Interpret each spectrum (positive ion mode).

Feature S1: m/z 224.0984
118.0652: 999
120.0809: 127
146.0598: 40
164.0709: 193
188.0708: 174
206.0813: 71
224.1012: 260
Not annotated. Eluted at 1.0 min.

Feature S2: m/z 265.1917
84.0808: 15 (C5H10N+)
86.0544: 8
120.0810: 45 (C8H10N+)
148.0389: 18
149.1077: 73 (C9H13N2+)
162.0915: 12 (C10H12NO+)
163.1229: 10 (C10H15N2+)
166.0860: 14 (C9H12NO2+ (loss of C6H13N))
177.1020: 76 (C10H13N2O+ (loss of C5H12O))
193.1702: 29 (C12H21N2+ (loss of C3H4O2))
195.1131: 121 (C10H15N2O2+ (loss of C5H10))
219.1139: 12
224.1011: 108
265.1913: 999 (C15H25N2O2+ precursor)
Tentative composition C15H25N2O2+. Eluted at 2.1 min.

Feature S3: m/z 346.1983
86.0966: 269 (C5H12N+)
102.0914: 116 (C5H12NO+)
118.0863: 60 (C5H12NO2+)
130.1227: 46 (C7H16NO+)
141.1023: 65 (C7H13N2O+)
156.1024: 50 (C8H14NO2+)
171.1495: 45 (C9H19N2O+)
183.1129: 70 (C9H15N2O2+)
201.1234: 999 (C9H17N2O3+)
229.1185: 139 (C10H17N2O4+)
C15H28N3O6+; most likely C15H27N3O6 as [M+H]+. No structure assigned. Eluted at 2.5 min.
Ranked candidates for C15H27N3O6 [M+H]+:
Asp-Ile-Val, CCC(C)C(NC(=O)C(N)CC(=O)O)C(=O)NC(C(=O)O)C(C)C 0.15
Asp-Leu-Val, CC(C)CC(NC(=O)C(N)CC(=O)O)C(=O)NC(C(=O)O)C(C)C 0.12
something else 0.73

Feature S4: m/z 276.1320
84.0809: 124 (C5H10N+)
86.0968: 36 (C5H12N+)
91.0544: 104 (C7H7+)
100.0757: 79 (C5H10NO+)
104.0705: 90 (C4H10NO2+)
112.0756: 47 (C6H10NO+)
120.0810: 126 (C8H10N+)
128.0711: 83 (C6H10NO2+)
129.1023: 58 (C6H13N2O+)
129.1109: 31
130.0652: 33 (C9H8N+)
132.1015: 31 (C6H14NO2+)
138.0550: 168 (C7H8NO2+)
144.0660: 46 (C6H10NO3+)
168.0654: 31 (C8H10NO3+)
175.0865: 137 (C10H11N2O+)
186.1280: 50
203.0813: 87 (C11H11N2O2+ (loss of CH8NNaO))
231.1505: 143
259.1445: 688
276.1323: 999 (C12H19N3NaO3+ precursor)
C12H19N3NaO3+; most likely C12H19N3O3 as [M+Na]+. No structure assigned. Likely class: Carboxylic acids and derivatives. Another ion of the same compound would help confirm this. Eluted at 0.9 min.

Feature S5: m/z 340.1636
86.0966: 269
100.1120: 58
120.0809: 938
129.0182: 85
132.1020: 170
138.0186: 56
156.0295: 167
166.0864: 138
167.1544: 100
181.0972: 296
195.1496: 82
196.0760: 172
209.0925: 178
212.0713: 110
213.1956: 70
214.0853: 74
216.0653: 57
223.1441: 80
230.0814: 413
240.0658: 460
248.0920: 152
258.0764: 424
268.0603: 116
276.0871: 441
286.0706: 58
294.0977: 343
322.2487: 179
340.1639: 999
Low-mass fragments fit 167.1544 C10H19N2+, 132.1020 C6H14NO2+, 120.0809 C8H10N+, 100.1120 C6H14N+, 86.0966 C5H12N+. Commonly read as 120.0809 (phenylalanine immonium), though other structures fit. Eluted at 2.1 min.

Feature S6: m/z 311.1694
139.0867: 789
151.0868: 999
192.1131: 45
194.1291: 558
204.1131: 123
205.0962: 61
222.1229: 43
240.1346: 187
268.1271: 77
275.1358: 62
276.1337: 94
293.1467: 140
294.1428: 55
Low-mass fragments fit 139.0867 C7H11N2O+. Formula candidates: C12H24N4NaO4+ (78% of fragment height). Eluted at 1.4 min.

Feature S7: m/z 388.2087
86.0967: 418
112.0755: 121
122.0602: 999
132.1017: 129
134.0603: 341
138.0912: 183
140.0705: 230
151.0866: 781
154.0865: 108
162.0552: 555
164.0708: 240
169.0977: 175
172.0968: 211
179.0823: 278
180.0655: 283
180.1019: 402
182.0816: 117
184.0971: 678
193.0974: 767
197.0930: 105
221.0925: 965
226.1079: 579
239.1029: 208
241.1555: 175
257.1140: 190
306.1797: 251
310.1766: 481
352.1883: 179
Mass differences fit 2 H2O to 352.1883. Formula candidates: C17H30N3O7+ (92% of fragment height). The first would be C17H29N3O7 as [M+H]+. If C17H30N3O7+: fragments: 352.1883 C17H26N3O5+, 310.1766 C15H24N3O4+, 257.1140 C11H17N2O5+, 241.1555 C12H21N2O3+, 239.1029 C11H15N2O4+, 226.1079 C11H16NO4+, 197.0930 C9H13N2O3+, 193.0974 C10H13N2O2+, 184.0971 C9H14NO3+, 182.0816 C9H12NO3+, 180.1019 C10H14NO2+, 180.0655 C9H10NO3+, 179.0823 C9H11N2O2+, 172.0968 C8H14NO3+, 169.0977 C8H13N2O2+, 164.0708 C9H10NO2+, 162.0552 C9H8NO2+, 154.0865 C8H12NO2+, 151.0866 C8H11N2O+, 140.0705 C7H10NO2+, 138.0912 C8H12NO+, 134.0603 C8H8NO+, 132.1017 C6H14NO2+, 122.0602 C7H8NO+, 112.0755 C6H10NO+, 86.0967 C5H12N+. Eluted at 2.1 min.

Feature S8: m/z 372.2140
84.0811: 98 (C5H10N+)
86.0966: 856 (C5H12N+)
87.1002: 60
96.0443: 49 (C5H6NO+)
97.8707: 49
98.0965: 999 (C6H12N+)
100.1121: 441 (C6H14N+)
110.8708: 51
116.0705: 59 (C5H10NO2+)
117.0546: 50 (C5H9O3+)
155.1179: 115 (C8H15N2O+)
177.0230: 62
183.1858: 596 (C11H23N2+)
185.1282: 48 (C9H17N2O2+)
194.8725: 45
195.1138: 81 (C10H15N2O2+)
199.1438: 100 (C10H19N2O2+)
203.0677: 59
211.1807: 751 (C12H23N2O+)
213.1234: 273 (C10H17N2O3+)
213.1415: 70
239.1753: 184 (C13H23N2O2+)
241.1190: 159 (C11H17N2O4+)
255.1339: 46 (C12H19N2O4+)
259.1284: 195 (C11H19N2O5+)
284.1618: 59 (C13H22N3O4+ (loss of C4H8O2))
309.1456: 72 (C15H21N2O5+ (loss of C2H9NO))
326.1746: 54
C17H30N3O6+; most likely C17H29N3O6 as [M+H]+. No structure assigned. A better scan would help confirm this. Eluted at 2.2 min.

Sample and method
Sample origin: Bacillus subtilis
Instrument: Q Exactive
Study: Bacillus-Fungus interaction IV
